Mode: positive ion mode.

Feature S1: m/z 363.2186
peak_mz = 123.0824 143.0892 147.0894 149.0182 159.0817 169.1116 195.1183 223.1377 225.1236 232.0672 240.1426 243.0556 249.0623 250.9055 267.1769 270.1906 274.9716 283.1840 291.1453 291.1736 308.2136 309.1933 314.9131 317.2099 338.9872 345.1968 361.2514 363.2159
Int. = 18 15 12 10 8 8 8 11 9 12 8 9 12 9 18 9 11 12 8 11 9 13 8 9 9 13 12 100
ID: Tentative composition C21H31O5+. This scan alone may not settle the call. Much of the strong signal is not assigned to this ion. Retention 3.1 min.

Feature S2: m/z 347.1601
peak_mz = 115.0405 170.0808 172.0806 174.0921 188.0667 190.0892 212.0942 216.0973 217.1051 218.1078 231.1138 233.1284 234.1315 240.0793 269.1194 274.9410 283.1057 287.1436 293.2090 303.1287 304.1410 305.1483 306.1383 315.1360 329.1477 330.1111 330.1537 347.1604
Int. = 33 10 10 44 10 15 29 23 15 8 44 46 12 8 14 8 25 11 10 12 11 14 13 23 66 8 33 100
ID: Tentative composition C18H23N2O5+. Confidence 0.57. Retention 3.3 min.
Peak assignments: m/z 115.0405 C5H7O3+ | m/z 170.0808 C8H12NO3+ | m/z 174.0921 C11H12NO+ | m/z 217.1051 C10H17O5+ | m/z 231.1138 C13H15N2O2+ | m/z 233.1284 C13H17N2O2+ | m/z 269.1194 C17H17O3+ (CH6N2O2 lost) | m/z 283.1057 C16H15N2O3+ (C2H8O2 lost) | m/z 305.1483 C16H21N2O4+ (C2H2O lost) | m/z 315.1360 C17H19N2O4+ (CH4O lost) | m/z 329.1477 C18H21N2O4+ (H2O lost) | m/z 347.1604 C18H23N2O5+ precursor

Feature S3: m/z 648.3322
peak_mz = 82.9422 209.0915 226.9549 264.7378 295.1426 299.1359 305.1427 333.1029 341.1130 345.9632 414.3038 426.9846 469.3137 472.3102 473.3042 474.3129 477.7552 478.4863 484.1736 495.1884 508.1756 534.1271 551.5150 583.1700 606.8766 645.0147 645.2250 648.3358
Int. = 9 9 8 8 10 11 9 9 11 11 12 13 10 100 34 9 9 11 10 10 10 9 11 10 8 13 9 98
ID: Tentative composition C32H51NNaO11+. This scan alone may not settle the call. Confidence 0.77. Retention 3.4 min.
Peak assignments: m/z 209.0915 C13H14NaO+ | m/z 299.1359 C11H23O9+ | m/z 414.3038 C26H40NO3+ | m/z 484.1736 C20H31NNaO11+ | m/z 508.1756 C22H31NNaO11+ | m/z 648.3358 C32H51NNaO11+ precursor

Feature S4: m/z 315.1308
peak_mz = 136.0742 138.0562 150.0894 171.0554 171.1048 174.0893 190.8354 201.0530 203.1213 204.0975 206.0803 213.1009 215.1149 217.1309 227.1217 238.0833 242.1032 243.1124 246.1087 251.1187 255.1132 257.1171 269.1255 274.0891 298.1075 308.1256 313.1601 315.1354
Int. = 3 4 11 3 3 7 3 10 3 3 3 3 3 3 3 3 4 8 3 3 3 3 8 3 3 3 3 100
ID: Tentative composition C17H19N2O4+. This scan alone may not settle the call. Confidence 0.61. Retention 3.5 min.
Peak assignments: m/z 136.0742 C8H10NO+ | m/z 138.0562 C7H8NO2+ | m/z 171.0554 C10H7N2O+ | m/z 201.0530 C12H9O3+ | m/z 206.0803 C11H12NO3+ | m/z 213.1009 C13H13N2O+ | m/z 243.1124 C14H15N2O2+ (C3H4O2 lost) | m/z 251.1187 C16H15N2O+ (CH2O2 + H2O lost) | m/z 255.1132 C15H15N2O2+ (C2H4O2 lost) | m/z 257.1171 C16H17O3+ (CH2N2O lost) | m/z 269.1255 C16H17N2O2+ (CH2O2 lost) | m/z 298.1075 C17H16NO4+ (NH3 lost) | m/z 315.1354 C17H19N2O4+ precursor

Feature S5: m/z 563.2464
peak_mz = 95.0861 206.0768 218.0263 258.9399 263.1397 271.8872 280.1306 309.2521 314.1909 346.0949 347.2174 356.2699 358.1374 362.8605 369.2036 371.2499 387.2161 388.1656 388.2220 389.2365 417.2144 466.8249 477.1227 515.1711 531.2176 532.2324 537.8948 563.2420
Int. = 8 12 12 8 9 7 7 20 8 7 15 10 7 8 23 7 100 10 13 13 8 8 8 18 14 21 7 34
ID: Tentative composition C27H40NaO11+. Confidence 0.57. Retention 3.5 min.
Peak assignments: m/z 95.0861 C7H11+ | m/z 263.1397 C17H20NaO+ | m/z 347.2174 C19H32NaO4+ | m/z 389.2365 C23H33O5+ | m/z 531.2176 C26H36NaO10+ (CH4O lost) | m/z 563.2420 C27H40NaO11+ precursor

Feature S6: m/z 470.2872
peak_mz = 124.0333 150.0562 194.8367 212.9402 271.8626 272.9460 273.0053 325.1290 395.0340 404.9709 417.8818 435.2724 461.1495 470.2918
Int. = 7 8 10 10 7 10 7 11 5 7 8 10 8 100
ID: Tentative composition C26H41NNaO5+. Another ion of the same compound would help confirm this. Retention 3.6 min.

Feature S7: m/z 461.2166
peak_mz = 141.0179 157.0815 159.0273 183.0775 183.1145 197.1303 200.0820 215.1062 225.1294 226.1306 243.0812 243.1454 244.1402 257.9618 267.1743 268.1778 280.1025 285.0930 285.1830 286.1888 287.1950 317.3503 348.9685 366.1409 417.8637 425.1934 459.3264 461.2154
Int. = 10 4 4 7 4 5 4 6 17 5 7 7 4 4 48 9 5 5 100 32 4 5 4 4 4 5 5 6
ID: Tentative composition C25H33O8+. This scan alone may not settle the call. Confidence 0.79. Retention 3.6 min.
Peak assignments: m/z 141.0179 C6H5O4+ | m/z 159.0273 C6H7O5+ | m/z 197.1303 C15H17+ | m/z 215.1062 C14H15O2+ | m/z 225.1294 C16H17O+ | m/z 243.0812 C18H11O+ | m/z 267.1743 C19H23O+ | m/z 285.1830 C19H25O2+ | m/z 425.1934 C25H29O6+ (2 H2O lost) | m/z 461.2154 C25H33O8+ precursor

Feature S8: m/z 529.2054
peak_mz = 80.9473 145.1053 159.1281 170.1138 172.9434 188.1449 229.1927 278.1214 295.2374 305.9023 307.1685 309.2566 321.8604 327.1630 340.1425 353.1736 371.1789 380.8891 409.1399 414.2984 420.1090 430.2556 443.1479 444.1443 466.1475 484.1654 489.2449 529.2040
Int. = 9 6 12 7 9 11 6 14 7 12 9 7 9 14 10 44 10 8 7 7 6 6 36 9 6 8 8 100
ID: Tentative composition C26H34NaO10+. Retention 3.6 min.

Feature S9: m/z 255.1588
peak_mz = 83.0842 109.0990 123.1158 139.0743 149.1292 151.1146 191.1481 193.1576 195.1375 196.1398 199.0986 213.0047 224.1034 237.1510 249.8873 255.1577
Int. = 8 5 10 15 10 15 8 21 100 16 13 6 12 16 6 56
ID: Tentative composition C12H24NaO4+. This scan alone may not settle the call. Confidence 0.74. Retention 3.6 min.
Peak assignments: m/z 83.0842 C6H11+ | m/z 193.1576 C11H22NaO+ (CH2O3 lost) | m/z 255.1577 C12H24NaO4+ precursor

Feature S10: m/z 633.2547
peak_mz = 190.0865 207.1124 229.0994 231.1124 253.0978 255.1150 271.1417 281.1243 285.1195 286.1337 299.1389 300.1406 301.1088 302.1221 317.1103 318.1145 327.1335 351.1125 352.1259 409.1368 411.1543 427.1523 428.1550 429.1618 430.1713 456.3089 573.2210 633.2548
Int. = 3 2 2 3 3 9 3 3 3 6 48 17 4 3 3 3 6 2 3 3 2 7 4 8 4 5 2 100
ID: Tentative composition C33H37N4O9+. Confidence 0.66. Retention 3.7 min.
Peak assignments: m/z 190.0865 C11H12NO2+ | m/z 207.1124 C11H15N2O2+ | m/z 231.1124 C13H15N2O2+ | m/z 253.0978 C15H13N2O2+ | m/z 286.1337 C19H16N3+ | m/z 299.1389 C17H19N2O3+ | m/z 318.1145 C20H16NO3+ | m/z 573.2210 C32H33N2O8+ (CH4N2O lost) | m/z 633.2548 C33H37N4O9+ precursor

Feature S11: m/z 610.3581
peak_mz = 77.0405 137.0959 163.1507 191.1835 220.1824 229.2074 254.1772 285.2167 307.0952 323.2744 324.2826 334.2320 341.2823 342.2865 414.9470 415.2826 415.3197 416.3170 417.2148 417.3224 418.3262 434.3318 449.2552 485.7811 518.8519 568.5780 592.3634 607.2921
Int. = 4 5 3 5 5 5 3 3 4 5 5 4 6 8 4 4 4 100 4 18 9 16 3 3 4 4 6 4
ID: C32H52NO10+; most likely C32H51NO10 as [M+H]+. No structure assigned. Confidence 0.73. Retention 3.7 min.
Peak assignments: m/z 137.0959 C9H13O+ | m/z 323.2744 C24H35+ | m/z 341.2823 C24H37O+ | m/z 415.2826 C26H39O4+ | m/z 416.3170 C26H42NO3+
Chance of each structure for C32H51NO10 [M+H]+: CC(CCC(=O)NCC(=O)O)C1CCC2C3CCC4CC(OC5OC(C(=O)O)C(O)C(O)C5O)CCC4(C)C3CCC12C (31%) | not listed (69%)

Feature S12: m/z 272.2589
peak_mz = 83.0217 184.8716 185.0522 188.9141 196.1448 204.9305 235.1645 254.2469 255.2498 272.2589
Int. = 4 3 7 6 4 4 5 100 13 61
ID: C16H34NO2+; most likely C16H33NO2 as [M+H]+. No structure assigned. Confidence 0.75. Retention 3.7 min.
Peak assignments: m/z 254.2469 C16H32NO+ (H2O lost) | m/z 272.2589 C16H34NO2+ precursor
Chance of each structure for C16H33NO2 [M+H]+: 3-dehydrohexadecasphinganine, CCCCCCCCCCCCCC(=O)C(N)CO (42%) | not listed (58%)

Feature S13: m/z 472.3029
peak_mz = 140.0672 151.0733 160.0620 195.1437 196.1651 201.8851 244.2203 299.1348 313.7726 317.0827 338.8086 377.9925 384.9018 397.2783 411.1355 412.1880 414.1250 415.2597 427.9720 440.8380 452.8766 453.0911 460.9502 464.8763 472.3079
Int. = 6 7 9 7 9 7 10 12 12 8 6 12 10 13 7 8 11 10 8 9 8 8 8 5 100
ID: Tentative composition C26H43NNaO5+. Another ion of the same compound would help confirm this. Retention 3.8 min.

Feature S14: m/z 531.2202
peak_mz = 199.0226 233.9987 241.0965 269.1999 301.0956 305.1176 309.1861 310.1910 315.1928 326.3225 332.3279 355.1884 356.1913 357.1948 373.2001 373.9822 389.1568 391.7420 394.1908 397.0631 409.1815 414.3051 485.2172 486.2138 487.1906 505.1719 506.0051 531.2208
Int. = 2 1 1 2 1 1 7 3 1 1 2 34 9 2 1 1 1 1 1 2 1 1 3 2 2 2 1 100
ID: C26H36NaO10+; most likely C26H36O10 as [M+Na]+. No structure assigned. Confidence 0.84. Retention 3.8 min.
Peak assignments: m/z 355.1884 C20H28NaO4+ | m/z 485.2172 C25H34NaO8+ (CH2O2 lost) | m/z 531.2208 C26H36NaO10+ precursor

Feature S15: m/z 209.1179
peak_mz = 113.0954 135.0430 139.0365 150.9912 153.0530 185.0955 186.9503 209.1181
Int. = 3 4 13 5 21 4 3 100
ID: C12H17O3+; most likely C12H16O3 as [M+H]+. No structure assigned. This scan alone may not settle the call. Confidence 0.81. Retention 3.8 min.
Peak assignments: m/z 113.0954 C7H13O+ (C5H4O2 lost) | m/z 135.0430 C8H7O2+ (C4H10O lost) | m/z 153.0530 C8H9O3+ (C4H8 lost) | m/z 209.1181 C12H17O3+ precursor

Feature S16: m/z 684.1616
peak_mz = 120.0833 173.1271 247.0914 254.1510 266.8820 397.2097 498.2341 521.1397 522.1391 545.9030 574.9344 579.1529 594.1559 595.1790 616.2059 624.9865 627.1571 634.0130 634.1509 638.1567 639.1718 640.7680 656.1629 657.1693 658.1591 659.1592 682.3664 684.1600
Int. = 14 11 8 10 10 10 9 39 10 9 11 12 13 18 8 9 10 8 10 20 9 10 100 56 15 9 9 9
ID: Mass differences fit CO to 656.1629, CH2O2 to 638.1567. Retention 3.9 min.

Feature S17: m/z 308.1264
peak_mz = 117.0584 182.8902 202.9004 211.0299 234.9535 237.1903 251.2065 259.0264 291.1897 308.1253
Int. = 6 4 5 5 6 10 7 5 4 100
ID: Composition C17H19NNaO3+; not identified further. Another ion of the same compound would help confirm this. Retention 3.9 min.

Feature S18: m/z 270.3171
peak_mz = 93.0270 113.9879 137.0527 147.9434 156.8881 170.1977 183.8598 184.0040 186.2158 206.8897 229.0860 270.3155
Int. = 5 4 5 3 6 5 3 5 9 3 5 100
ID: Composition C18H40N+; not identified further. This scan alone may not settle the call. Retention 4.0 min.

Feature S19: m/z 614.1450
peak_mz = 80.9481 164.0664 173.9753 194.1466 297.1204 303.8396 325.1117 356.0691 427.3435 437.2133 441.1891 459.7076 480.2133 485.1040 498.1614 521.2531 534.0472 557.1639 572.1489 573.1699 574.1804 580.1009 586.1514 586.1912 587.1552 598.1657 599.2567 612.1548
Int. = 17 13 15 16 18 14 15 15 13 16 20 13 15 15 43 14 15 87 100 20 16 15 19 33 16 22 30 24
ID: Mass differences fit CO to 586.1514, C5H7NO3 to 485.1040. Retention 4.1 min.

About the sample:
Sample origin: Homo sapiens
Mass spectrometer: maXis
Preparation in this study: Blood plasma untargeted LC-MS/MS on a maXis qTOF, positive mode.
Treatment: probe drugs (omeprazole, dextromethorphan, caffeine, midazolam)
Clinical group: before antibiotics
Material: blood plasma
Time: 480 min after dosing
Data set: INN - Drug Metabolism Blood
Tags: blood, human, mass spectrometry, metabolomics, untargeted, drug metabolism
